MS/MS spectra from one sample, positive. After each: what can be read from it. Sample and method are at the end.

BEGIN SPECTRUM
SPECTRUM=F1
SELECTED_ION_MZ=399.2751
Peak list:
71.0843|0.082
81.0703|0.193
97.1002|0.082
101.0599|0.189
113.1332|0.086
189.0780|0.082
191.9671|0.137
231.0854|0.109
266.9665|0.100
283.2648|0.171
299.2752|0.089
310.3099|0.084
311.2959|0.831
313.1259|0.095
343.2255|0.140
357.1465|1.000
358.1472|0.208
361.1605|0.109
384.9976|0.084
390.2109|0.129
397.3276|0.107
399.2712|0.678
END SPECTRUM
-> By mass alone: 113.1332 C8H17+, 81.0703 C6H9+. Formula: undetermined. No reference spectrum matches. Eluted at 43.7 min.

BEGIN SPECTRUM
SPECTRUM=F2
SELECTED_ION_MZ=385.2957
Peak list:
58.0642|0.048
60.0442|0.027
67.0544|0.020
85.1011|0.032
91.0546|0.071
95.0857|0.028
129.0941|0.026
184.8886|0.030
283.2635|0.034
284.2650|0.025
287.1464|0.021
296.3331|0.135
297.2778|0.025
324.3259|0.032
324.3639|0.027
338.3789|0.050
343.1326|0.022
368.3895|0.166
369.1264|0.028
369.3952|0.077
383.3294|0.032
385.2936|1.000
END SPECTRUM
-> By mass alone: 95.0857 C7H11+, 91.0546 C7H7+, 85.1011 C6H13+, 67.0544 C5H7+, 60.0442 C2H6NO+, 58.0642 C3H8N+. Possible markers: 91.0546 (benzyl or tropylium). Formula: undetermined. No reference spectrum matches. Eluted at 43.7 min.

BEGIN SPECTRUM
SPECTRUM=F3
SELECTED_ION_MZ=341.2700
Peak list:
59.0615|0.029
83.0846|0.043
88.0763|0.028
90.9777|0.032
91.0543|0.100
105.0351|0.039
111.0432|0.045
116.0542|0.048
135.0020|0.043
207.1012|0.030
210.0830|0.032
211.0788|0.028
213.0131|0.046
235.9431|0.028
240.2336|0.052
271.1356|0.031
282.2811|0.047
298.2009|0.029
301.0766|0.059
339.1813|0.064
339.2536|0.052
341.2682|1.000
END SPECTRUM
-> By mass alone: 91.0543 C7H7+, 88.0763 C4H10NO+, 59.0615 C2H7N2+. Possible markers: 91.0543 (benzyl or tropylium). Formula: undetermined. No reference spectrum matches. Eluted at 43.7 min.

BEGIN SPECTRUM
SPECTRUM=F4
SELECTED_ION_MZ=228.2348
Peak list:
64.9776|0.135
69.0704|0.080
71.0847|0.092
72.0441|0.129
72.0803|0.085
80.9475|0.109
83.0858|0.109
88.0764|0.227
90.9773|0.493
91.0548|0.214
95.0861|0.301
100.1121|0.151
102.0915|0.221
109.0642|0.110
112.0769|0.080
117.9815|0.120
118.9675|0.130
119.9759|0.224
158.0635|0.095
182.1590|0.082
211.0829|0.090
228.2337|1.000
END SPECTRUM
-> By mass alone: 88.0764 C4H10NO+. Formula: undetermined. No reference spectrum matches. Eluted at 43.7 min.

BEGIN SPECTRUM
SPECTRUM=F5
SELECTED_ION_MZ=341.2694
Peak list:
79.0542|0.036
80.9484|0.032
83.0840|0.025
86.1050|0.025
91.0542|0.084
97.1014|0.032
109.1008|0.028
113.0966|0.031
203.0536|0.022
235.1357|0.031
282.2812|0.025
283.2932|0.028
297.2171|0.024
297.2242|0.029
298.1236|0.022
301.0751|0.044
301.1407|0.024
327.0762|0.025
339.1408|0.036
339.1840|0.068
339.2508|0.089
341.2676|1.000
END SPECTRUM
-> By mass alone: 109.1008 C8H13+, 97.1014 C7H13+, 91.0542 C7H7+, 79.0542 C6H7+. Possible markers: 91.0542 (benzyl or tropylium). Formula: undetermined. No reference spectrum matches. Eluted at 43.8 min.

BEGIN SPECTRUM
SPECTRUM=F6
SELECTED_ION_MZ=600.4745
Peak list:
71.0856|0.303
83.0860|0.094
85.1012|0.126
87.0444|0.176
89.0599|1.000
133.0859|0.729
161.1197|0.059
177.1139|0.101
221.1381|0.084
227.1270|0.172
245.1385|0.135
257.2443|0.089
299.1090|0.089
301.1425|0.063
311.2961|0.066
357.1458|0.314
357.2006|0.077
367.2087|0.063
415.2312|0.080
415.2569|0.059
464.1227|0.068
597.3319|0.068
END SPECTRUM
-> By mass alone: 89.0599 C4H9O2+, 87.0444 C4H7O2+, 85.1012 C6H13+, 83.0860 C6H11+, 71.0856 C5H11+. Possible markers: 89.0599 (polyethylene glycol unit). Formula: undetermined. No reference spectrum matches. Eluted at 43.8 min.

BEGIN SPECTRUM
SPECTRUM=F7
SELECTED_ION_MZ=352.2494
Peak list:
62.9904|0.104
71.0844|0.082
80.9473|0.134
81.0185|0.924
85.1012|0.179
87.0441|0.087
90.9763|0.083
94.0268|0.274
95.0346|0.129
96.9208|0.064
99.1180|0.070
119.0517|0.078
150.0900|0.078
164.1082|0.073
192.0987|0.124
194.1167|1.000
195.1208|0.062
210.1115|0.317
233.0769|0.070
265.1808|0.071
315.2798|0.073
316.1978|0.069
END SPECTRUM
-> Candidate ion formulas, none certain: C20H34NO4+, score 0.51. Assuming C20H34NO4+: assigned ions: 265.1808 C16H25O3+, 210.1115 C11H16NO3+, 194.1167 C11H16NO2+, 164.1082 C10H14NO+, 99.1180 C7H15+, 95.0346 C2H7O4+, 87.0441 C4H7O2+, 85.1012 C6H13+, 81.0185 CH5O4+. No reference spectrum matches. Eluted at 43.8 min.

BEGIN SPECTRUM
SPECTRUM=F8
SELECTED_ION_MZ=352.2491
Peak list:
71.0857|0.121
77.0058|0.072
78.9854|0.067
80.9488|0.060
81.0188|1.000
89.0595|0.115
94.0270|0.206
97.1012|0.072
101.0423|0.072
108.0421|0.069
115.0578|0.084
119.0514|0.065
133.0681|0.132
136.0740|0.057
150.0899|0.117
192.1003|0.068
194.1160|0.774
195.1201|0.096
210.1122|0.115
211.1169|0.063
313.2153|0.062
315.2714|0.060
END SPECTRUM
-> By mass alone: 97.1012 C7H13+, 89.0595 C4H9O2+, 71.0857 C5H11+. Formula: undetermined. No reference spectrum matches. Eluted at 43.8 min.

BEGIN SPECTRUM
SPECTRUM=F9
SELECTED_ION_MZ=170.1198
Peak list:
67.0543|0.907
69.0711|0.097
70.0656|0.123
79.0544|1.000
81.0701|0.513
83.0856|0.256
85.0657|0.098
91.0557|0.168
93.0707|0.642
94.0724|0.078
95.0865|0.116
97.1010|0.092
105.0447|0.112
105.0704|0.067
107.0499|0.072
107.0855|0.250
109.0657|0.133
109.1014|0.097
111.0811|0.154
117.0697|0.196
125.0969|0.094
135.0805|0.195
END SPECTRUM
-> By mass alone: 125.0969 C8H13O+, 111.0811 C7H11O+, 109.1014 C8H13+, 109.0657 C7H9O+, 95.0865 C7H11+, 93.0707 C7H9+, 85.0657 C5H9O+, 81.0701 C6H9+, 70.0656 C4H8N+. Formula: undetermined. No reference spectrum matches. Eluted at 44.0 min.

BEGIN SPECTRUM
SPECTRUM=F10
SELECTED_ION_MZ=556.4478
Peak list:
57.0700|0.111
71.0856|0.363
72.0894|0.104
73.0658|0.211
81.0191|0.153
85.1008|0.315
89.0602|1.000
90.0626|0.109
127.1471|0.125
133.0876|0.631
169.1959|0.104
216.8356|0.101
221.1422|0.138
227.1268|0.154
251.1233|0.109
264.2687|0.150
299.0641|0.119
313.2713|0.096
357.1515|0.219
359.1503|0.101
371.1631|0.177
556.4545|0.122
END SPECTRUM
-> By mass alone: 169.1959 C12H25+, 89.0602 C4H9O2+, 85.1008 C6H13+, 73.0658 C4H9O+, 71.0856 C5H11+, 57.0700 C4H9+. Possible markers: 89.0602 (polyethylene glycol unit). Formula: undetermined. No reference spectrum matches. Eluted at 44.0 min.

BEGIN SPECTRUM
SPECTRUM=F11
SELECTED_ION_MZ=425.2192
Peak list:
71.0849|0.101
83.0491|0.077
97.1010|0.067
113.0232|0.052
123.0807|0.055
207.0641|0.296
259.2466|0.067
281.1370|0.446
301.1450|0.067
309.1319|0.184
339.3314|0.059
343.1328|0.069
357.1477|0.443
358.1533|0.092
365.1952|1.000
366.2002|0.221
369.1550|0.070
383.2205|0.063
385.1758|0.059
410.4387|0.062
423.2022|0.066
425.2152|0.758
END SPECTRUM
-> By mass alone: 113.0232 C5H5O3+, 97.1010 C7H13+, 71.0849 C5H11+. Formula: undetermined. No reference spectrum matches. Eluted at 44.0 min.

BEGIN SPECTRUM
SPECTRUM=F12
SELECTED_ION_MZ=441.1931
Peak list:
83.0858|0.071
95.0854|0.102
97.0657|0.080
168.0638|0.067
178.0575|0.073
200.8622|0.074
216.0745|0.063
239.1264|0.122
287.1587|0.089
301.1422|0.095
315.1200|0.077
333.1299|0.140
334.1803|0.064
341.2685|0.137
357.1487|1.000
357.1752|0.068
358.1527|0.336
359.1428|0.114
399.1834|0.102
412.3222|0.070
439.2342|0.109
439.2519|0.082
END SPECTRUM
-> Neutral losses: C2H2O to 399.1834. By mass alone: 97.0657 C6H9O+, 95.0854 C7H11+, 83.0858 C6H11+. Formula: undetermined. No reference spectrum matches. Eluted at 44.1 min.

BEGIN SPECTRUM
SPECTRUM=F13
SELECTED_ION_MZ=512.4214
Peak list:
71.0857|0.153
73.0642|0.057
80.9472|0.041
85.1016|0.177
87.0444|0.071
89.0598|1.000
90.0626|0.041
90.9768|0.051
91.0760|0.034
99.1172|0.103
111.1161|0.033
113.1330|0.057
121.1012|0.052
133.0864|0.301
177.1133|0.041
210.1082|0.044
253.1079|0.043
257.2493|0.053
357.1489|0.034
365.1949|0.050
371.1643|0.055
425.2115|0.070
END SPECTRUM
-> By mass alone: 121.1012 C9H13+, 113.1330 C8H17+, 99.1172 C7H15+, 89.0598 C4H9O2+, 87.0444 C4H7O2+, 85.1016 C6H13+, 71.0857 C5H11+. Possible markers: 89.0598 (polyethylene glycol unit). Formula: undetermined. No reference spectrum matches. Eluted at 44.2 min.

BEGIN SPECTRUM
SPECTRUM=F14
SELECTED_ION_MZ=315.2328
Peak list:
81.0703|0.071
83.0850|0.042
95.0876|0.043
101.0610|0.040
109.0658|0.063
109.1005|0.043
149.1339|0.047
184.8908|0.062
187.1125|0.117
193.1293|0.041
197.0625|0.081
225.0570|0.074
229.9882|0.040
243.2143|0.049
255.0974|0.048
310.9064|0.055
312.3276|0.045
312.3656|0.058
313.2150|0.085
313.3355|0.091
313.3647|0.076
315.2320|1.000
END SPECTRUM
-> Best ion formula, uncertain: C21H31O2+. Eluted at 44.3 min.

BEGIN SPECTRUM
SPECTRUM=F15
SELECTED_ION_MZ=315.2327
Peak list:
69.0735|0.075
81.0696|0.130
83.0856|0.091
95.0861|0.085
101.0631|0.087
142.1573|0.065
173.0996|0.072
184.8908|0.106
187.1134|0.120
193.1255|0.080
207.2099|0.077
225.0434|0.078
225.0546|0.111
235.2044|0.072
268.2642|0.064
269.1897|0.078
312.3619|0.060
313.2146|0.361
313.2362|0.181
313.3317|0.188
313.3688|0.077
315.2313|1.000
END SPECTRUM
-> Best ion formula, uncertain: C21H31O2+. Eluted at 44.3 min.

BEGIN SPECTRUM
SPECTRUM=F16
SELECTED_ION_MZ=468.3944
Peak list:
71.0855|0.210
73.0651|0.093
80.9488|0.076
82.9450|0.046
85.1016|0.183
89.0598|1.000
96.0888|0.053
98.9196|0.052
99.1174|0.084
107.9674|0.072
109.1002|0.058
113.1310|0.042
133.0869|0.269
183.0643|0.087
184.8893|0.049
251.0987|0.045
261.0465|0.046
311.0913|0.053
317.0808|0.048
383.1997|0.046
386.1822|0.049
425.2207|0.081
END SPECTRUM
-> By mass alone: 133.0869 C6H13O3+, 99.1174 C7H15+, 89.0598 C4H9O2+, 85.1016 C6H13+, 71.0855 C5H11+. Possible markers: 133.0869 (polyethylene glycol unit), 89.0598 (polyethylene glycol unit). Formula: undetermined. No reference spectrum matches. Eluted at 44.4 min.

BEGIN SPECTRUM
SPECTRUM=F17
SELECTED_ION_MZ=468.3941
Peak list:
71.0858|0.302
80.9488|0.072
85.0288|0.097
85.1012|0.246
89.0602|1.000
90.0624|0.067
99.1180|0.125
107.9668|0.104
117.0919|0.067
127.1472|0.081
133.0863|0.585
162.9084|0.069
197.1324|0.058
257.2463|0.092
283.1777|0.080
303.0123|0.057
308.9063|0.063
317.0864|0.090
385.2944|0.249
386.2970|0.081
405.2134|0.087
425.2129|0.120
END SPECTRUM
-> By mass alone: 117.0919 C6H13O2+, 99.1180 C7H15+, 89.0602 C4H9O2+, 85.1012 C6H13+, 85.0288 C4H5O2+, 71.0858 C5H11+. Possible markers: 89.0602 (polyethylene glycol unit). Formula: undetermined. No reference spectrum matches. Eluted at 44.4 min.

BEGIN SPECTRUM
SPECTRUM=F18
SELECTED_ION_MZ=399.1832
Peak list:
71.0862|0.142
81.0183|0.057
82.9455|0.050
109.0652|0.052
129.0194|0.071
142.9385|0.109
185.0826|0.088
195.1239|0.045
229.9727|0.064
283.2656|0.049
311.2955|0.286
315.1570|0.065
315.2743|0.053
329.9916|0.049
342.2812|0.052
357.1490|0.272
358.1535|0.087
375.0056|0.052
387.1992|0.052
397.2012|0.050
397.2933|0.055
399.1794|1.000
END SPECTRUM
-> By mass alone: 129.0194 C5H5O4+, 71.0862 C5H11+. Formula: undetermined. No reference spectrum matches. Eluted at 44.5 min.

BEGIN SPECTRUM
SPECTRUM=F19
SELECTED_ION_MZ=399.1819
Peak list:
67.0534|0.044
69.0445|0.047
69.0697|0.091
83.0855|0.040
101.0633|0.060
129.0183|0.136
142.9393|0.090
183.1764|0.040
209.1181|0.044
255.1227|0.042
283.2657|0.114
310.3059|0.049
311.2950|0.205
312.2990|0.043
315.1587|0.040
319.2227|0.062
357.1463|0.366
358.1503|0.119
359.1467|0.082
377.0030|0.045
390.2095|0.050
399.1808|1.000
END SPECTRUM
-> By mass alone: 83.0855 C6H11+, 69.0697 C5H9+, 69.0445 C3H5N2+. Formula: undetermined. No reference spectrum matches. Eluted at 44.5 min.

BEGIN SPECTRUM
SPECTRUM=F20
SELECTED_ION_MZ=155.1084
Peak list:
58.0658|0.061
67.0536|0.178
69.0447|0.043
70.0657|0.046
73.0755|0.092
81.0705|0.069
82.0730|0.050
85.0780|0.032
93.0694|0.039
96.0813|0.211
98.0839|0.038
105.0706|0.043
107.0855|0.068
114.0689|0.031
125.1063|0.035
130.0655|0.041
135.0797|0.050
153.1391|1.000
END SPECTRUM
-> By mass alone: 107.0855 C8H11+, 81.0705 C6H9+. Formula: undetermined. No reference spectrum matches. Eluted at 44.6 min.

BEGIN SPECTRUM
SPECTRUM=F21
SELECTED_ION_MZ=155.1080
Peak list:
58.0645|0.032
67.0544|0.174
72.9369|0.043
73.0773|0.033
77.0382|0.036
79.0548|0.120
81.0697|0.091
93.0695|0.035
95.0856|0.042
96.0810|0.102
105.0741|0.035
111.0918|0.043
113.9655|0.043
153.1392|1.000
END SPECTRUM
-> By mass alone: 81.0697 C6H9+, 79.0548 C6H7+, 67.0544 C5H7+. Formula: undetermined. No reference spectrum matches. Eluted at 44.6 min.

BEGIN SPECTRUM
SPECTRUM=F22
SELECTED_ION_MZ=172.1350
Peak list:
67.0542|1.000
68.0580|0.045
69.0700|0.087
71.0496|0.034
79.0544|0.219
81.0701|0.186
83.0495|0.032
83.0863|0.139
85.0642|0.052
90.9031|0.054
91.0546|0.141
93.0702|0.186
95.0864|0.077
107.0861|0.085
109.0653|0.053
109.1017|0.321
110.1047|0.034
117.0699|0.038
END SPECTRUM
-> By mass alone: 109.1017 C8H13+, 95.0864 C7H11+, 83.0863 C6H11+, 81.0701 C6H9+, 69.0700 C5H9+, 67.0542 C5H7+. Formula: undetermined. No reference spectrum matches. Eluted at 44.6 min.

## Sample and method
Mass spectrometer: maXis
Run type: blank
Data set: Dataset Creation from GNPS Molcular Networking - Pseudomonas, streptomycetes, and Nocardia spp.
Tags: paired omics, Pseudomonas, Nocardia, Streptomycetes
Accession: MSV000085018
